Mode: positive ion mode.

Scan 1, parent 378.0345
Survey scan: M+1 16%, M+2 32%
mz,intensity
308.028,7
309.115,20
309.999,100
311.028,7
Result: Likely inorganic or metal-containing ion. This scan alone may not settle the call. Estimated probability 0.78. RT 31.9 min. Energy setting: 35.

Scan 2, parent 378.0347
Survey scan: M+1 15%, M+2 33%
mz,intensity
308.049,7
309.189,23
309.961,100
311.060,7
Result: Likely inorganic or metal-containing ion. This scan alone may not settle the call. Estimated probability 0.78. RT 31.9 min. Energy setting: 35.

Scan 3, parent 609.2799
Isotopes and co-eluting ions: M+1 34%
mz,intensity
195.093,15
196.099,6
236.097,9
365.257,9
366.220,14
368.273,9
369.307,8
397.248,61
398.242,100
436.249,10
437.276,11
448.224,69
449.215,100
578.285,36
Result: Tentatively Reserpine, COC(=O)C1C2CC3c4[nH]c5cc(OC)ccc5c4CCN3CC2CC(OC(=O)c2cc(OC)c(OC)c(OC)c2)C1OC (C33H40N2O9, [M+H]+). This scan alone may not settle the call. Estimated probability 0.52. RT 31.9 min. Energy setting: 35.
Peak formulas, by exact mass: 436.249 = C27H34NO4+ loss of C6H7NO5; 397.248 = C24H33N2O3+; 366.220 = C27H28N+; 365.257 = C24H33N2O+; 195.093 = C13H11N2+
Possible structures for C33H40N2O9 [M+H]+ (probability): Reserpine, COC(=O)C1C2CC3c4[nH]c5cc(OC)ccc5c4CCN3CC2CC(OC(=O)c2cc(OC)c(OC)c(OC)c2)C1OC, p=52%; Methoserpidine, COC(=O)C1C2CC3c4[nH]c5ccc(OC)cc5c4CCN3CC2CC(OC(=O)c2cc(OC)c(OC)c(OC)c2)C1OC, p=12%; none of these, p=36%

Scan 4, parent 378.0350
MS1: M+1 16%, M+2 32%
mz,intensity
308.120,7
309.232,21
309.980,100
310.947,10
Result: Likely inorganic or metal-containing ion. Estimated probability 0.65. RT 31.9 min. Energy setting: 35.

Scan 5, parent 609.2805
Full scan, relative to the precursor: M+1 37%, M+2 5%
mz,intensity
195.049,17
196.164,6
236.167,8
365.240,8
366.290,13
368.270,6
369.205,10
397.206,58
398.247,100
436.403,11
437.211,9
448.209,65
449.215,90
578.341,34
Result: Tentatively Reserpine, COC(=O)C1C2CC3c4[nH]c5cc(OC)ccc5c4CCN3CC2CC(OC(=O)c2cc(OC)c(OC)c(OC)c2)C1OC (C33H40N2O9, [M+H]+). This scan alone may not settle the call. Estimated probability 0.52. RT 32.0 min. Energy setting: 35.
Peak formulas, by exact mass: 398.247 = C28H32NO+; 195.049 = C6H11O7+
Possible structures for C33H40N2O9 [M+H]+ (probability): Reserpine, COC(=O)C1C2CC3c4[nH]c5cc(OC)ccc5c4CCN3CC2CC(OC(=O)c2cc(OC)c(OC)c(OC)c2)C1OC, p=52%; Methoserpidine, COC(=O)C1C2CC3c4[nH]c5ccc(OC)cc5c4CCN3CC2CC(OC(=O)c2cc(OC)c(OC)c(OC)c2)C1OC, p=12%; none of these, p=36%

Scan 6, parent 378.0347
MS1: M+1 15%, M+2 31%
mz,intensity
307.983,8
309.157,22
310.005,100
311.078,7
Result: Likely inorganic or metal-containing ion. This scan alone may not settle the call. Estimated probability 0.78. RT 32.0 min. Energy setting: 35.

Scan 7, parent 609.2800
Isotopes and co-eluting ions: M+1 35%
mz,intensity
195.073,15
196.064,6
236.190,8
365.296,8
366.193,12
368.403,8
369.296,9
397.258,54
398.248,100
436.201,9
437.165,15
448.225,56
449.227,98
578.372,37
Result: Tentatively Reserpine, COC(=O)C1C2CC3c4[nH]c5cc(OC)ccc5c4CCN3CC2CC(OC(=O)c2cc(OC)c(OC)c(OC)c2)C1OC (C33H40N2O9, [M+H]+). This scan alone may not settle the call. Estimated probability 0.52. RT 32.0 min. Energy setting: 35.
Peak formulas, by exact mass: 449.227 = C23H33N2O7+ loss of C10H8O2; 448.225 = C31H30NO2+ loss of C2H11NO7; 398.248 = C28H32NO+; 366.193 = C19H28NO6+; 365.296 = C25H37N2+
Possible structures for C33H40N2O9 [M+H]+ (probability): Reserpine, COC(=O)C1C2CC3c4[nH]c5cc(OC)ccc5c4CCN3CC2CC(OC(=O)c2cc(OC)c(OC)c(OC)c2)C1OC, p=52%; Methoserpidine, COC(=O)C1C2CC3c4[nH]c5ccc(OC)cc5c4CCN3CC2CC(OC(=O)c2cc(OC)c(OC)c(OC)c2)C1OC, p=12%; none of these, p=36%

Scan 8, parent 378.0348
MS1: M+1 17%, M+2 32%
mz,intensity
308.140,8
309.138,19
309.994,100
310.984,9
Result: Likely inorganic or metal-containing ion. This scan alone may not settle the call. Estimated probability 0.78. RT 32.0 min. Energy setting: 35.

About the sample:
Listed for the study as a whole: Jatropha curcas, blank sample
Instrument: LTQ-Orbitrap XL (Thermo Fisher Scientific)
Sample: dev stage: stage 3; isolate: KDRI2022_SE15_JC0003; tissue: fruit; organism: Jatropha curcas
Title: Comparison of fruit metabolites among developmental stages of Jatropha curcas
